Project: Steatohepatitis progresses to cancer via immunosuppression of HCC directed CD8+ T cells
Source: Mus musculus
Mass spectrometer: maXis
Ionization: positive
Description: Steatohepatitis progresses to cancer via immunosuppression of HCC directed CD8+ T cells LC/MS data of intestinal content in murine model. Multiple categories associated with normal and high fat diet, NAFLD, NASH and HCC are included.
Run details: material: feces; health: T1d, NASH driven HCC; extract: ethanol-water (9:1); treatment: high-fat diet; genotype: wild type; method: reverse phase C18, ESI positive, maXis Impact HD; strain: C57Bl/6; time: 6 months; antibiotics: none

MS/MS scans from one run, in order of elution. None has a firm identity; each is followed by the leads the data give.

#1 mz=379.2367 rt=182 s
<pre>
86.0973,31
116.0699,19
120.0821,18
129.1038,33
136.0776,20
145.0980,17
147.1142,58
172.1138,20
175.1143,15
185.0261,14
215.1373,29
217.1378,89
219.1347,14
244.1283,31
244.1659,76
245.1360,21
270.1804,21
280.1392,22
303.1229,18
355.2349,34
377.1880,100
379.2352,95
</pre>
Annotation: Fragments with one fitting formula: 172.1138 C12H14N+, 145.0980 C6H13N2O2+, 129.1038 C6H13N2O+, 120.0821 C8H10N+, 86.0973 C5H12N+. Commonly read as 120.0821 (phenylalanine immonium), 86.0973 (leucine or isoleucine immonium), though other structures fit.

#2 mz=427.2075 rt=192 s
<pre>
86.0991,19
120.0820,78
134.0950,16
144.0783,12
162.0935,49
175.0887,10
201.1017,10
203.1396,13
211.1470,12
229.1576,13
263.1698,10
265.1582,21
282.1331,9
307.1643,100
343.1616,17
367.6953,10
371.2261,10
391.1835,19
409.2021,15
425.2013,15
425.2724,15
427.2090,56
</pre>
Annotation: Fragments with one fitting formula: 120.0820 C8H10N+. Commonly read as 120.0820 (phenylalanine immonium), though other structures fit.

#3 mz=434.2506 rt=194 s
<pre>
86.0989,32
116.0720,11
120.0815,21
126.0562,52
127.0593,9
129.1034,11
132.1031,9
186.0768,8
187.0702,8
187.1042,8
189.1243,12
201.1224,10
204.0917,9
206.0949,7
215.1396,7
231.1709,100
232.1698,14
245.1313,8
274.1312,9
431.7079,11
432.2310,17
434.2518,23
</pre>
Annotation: Neutral losses: C8H13NO5 to 231.1709. Fragments with one fitting formula: 132.1031 C6H14NO2+, 129.1034 C6H13N2O+, 126.0562 C6H8NO2+, 120.0815 C8H10N+, 116.0720 C5H10NO2+. Commonly read as 120.0815 (phenylalanine immonium), though other structures fit.

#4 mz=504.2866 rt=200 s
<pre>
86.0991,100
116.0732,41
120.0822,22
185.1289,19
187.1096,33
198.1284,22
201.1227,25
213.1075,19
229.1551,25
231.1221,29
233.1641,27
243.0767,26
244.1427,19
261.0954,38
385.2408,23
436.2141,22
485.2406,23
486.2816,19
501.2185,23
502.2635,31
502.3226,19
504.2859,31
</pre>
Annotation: Fragments with one fitting formula: 120.0822 C8H10N+. Commonly read as 120.0822 (phenylalanine immonium), though other structures fit.

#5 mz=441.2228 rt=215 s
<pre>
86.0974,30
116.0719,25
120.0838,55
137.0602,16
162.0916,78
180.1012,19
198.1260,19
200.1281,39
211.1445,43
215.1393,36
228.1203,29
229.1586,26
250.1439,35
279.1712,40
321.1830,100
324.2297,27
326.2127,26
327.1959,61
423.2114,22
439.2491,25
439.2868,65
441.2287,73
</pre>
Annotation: Neutral losses: C6H10O5 to 279.1712. Fragments with one fitting formula: 116.0719 C5H10NO2+, 86.0974 C5H12N+. Commonly read as 86.0974 (leucine or isoleucine immonium), though other structures fit.

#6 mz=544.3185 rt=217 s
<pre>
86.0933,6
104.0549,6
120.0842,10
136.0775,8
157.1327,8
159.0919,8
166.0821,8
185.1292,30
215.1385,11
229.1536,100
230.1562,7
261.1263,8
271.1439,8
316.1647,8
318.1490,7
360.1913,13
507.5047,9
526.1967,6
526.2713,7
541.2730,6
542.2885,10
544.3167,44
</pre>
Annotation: Fragments with one fitting formula: 136.0775 C8H10NO+.

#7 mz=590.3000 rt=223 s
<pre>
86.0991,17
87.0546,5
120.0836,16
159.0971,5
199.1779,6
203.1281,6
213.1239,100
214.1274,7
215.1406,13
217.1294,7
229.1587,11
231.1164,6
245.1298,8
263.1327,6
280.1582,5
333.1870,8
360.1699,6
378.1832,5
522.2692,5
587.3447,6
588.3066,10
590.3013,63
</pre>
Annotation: Ion C29H44N5O6S+, likely [M+H]+ of C29H43N5O6S; structure open. This scan alone may not settle the call. Confidence 0.84.
Peak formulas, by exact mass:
m/z 590.3013 precursor
m/z 360.1699 C17H22N5O4+
m/z 263.1327 C12H23O4S+
m/z 245.1298 C14H17N2O2+
m/z 229.1587 C14H19N3+•
m/z 215.1406 C10H19N2O3+
m/z 213.1239 C10H17N2O3+
m/z 159.0971 C7H15N2S+
Possible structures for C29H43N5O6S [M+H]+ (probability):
CSCCC(NC(=O)C(N)C(C)C)C(=O)NC(Cc1ccccc1)C(=O)N1CCCC1C(=O)N1CCCC1C(=O)O (in silico) 16%
other 84%

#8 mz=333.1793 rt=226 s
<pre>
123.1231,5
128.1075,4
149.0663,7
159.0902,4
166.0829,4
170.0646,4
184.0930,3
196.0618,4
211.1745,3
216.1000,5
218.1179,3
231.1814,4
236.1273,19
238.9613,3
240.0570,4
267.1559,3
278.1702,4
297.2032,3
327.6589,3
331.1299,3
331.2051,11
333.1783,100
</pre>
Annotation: Neutral losses: HCl to 297.2032.

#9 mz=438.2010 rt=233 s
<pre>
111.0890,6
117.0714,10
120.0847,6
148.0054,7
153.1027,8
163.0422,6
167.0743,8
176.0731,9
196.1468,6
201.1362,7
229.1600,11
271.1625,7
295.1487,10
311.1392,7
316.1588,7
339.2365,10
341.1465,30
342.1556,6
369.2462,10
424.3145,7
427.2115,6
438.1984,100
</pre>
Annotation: Fragments with one fitting formula: 117.0714 C9H9+.

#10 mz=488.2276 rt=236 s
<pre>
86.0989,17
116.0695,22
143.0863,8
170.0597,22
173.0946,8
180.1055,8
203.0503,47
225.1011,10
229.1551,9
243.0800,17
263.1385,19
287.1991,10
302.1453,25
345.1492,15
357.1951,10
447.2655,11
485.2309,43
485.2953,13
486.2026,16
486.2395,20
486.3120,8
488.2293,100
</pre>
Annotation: Fragments with one fitting formula: 143.0863 C11H11+.

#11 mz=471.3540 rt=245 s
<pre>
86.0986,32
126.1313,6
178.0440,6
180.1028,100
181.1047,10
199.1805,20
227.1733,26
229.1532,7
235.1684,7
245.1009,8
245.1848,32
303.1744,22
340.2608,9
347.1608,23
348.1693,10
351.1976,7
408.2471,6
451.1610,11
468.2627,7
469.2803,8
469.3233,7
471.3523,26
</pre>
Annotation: Best ion formula, uncertain: C24H47N4O5+. The call may need more than this one scan.

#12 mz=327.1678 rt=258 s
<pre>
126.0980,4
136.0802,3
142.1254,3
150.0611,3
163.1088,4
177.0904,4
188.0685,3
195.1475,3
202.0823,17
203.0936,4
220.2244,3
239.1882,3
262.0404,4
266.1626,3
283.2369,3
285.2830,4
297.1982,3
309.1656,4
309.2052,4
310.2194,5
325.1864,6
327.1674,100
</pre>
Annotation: Fragments with one fitting formula: 163.1088 C6H15N2O3+.

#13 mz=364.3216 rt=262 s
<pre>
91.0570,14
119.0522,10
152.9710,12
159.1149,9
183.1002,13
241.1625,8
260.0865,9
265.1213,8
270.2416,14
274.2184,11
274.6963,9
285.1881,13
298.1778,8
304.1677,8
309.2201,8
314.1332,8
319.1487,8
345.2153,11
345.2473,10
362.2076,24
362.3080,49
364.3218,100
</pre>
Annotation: Ion formula C23H42NO2+; adduct and structure open.

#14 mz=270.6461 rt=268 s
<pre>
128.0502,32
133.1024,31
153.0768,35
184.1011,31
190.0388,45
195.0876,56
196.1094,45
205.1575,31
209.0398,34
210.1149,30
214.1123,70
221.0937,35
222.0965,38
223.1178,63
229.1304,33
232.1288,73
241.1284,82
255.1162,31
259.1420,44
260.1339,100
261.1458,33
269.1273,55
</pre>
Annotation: Unknown.

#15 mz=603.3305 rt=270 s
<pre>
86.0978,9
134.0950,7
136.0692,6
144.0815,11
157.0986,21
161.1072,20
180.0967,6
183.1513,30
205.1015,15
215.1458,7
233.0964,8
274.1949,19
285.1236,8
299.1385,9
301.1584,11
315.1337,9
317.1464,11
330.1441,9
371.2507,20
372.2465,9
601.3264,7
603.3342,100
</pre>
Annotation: Fragments with one fitting formula: 144.0815 C10H10N+, 86.0978 C5H12N+. Commonly read as 86.0978 (leucine or isoleucine immonium), though other structures fit.

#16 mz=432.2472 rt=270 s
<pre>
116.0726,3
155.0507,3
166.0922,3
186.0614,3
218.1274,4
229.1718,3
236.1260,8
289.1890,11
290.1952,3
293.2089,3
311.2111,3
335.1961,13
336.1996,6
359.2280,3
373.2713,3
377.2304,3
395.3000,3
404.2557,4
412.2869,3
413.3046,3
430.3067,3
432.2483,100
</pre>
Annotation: Best ion formula, uncertain: C21H35N3NaO5+. This scan alone may not settle the call. Confidence 0.81.
Peak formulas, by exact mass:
m/z 432.2483 precursor
m/z 404.2557 C20H35N3NaO4+ loss of CO
m/z 377.2304 C18H32N3NaO4+•
m/z 335.1961 C16H28N2NaO4+ loss of C5H7NO
m/z 311.2111 C18H28N2NaO+
m/z 293.2089 C13H29N2O5+
m/z 236.1260 C8H18N3O5+
m/z 229.1718 C15H21N2+
m/z 218.1274 C10H17N3NaO+
m/z 155.0507 C11H7O+

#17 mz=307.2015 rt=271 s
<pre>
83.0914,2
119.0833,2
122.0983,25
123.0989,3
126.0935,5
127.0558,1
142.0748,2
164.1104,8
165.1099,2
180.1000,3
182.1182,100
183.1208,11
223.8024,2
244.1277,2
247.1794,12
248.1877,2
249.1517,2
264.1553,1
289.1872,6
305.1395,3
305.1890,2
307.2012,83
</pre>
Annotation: Candidate ion formulas, none certain: C17H27N2O3+ (29% of fragment height). Top candidate: [M+H]+ of C17H26N2O3. If C17H27N2O3+: fragments: 182.1182 C10H16NO2+, 122.0983 C8H12N+.

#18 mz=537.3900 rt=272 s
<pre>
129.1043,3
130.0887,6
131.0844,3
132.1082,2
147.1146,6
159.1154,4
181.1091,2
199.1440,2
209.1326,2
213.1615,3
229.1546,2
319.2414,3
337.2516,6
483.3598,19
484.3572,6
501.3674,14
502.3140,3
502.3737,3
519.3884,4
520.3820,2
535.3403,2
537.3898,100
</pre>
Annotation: Neutral losses: 3 H2O to 483.3598.

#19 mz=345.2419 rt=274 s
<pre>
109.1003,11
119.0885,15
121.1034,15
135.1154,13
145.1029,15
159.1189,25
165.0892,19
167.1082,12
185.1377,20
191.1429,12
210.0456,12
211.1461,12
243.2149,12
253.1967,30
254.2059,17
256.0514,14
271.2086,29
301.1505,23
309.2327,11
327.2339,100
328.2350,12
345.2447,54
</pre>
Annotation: Ion formula C22H33O3+; adduct and structure open.

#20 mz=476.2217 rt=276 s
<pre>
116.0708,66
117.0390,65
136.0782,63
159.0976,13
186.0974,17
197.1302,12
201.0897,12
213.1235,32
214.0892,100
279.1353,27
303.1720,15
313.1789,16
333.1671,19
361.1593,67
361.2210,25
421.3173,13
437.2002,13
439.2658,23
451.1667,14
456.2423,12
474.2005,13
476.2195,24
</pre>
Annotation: Fragments with one fitting formula: 116.0708 C5H10NO2+.

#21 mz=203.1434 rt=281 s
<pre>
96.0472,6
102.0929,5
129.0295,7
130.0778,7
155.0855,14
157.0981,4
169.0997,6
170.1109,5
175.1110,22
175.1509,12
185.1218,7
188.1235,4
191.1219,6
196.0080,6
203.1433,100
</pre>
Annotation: Best ion formula, uncertain: C14H19O+. May be an in-source fragment.

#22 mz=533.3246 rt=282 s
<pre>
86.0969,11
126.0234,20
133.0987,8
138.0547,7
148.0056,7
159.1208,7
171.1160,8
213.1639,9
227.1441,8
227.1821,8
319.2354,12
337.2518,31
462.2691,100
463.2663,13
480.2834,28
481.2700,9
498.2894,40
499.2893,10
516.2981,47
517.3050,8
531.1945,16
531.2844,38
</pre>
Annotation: [M+NH4]+ of C26H45NO7S; a weak lead is Taurocholic acid, CC(CCC(=O)NCCS(=O)(=O)O)C1CCC2C3C(O)CC4CC(O)CCC4(C)C3CC(O)C12C or something close to it. Confidence 0.58.
Peak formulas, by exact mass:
m/z 499.2893 C25H43N2O6S+ loss of CH6O
m/z 498.2894 C26H44NO6S+ loss of H2O + NH3
m/z 480.2834 C26H42NO5S+ loss of 2 H2O + NH3
m/z 463.2663 C25H39N2O4S+ loss of CH10O3
m/z 462.2691 C26H40NO4S+ loss of H9NO3
m/z 337.2518 C19H33N2O3+
m/z 319.2354 C20H33NS+•
m/z 227.1821 C17H23+
m/z 227.1441 C16H19O+
m/z 159.1208 C9H19S+
m/z 133.0987 C5H13N2O2+
m/z 126.0234 C2H8NO3S+
m/z 86.0969 C5H12N+
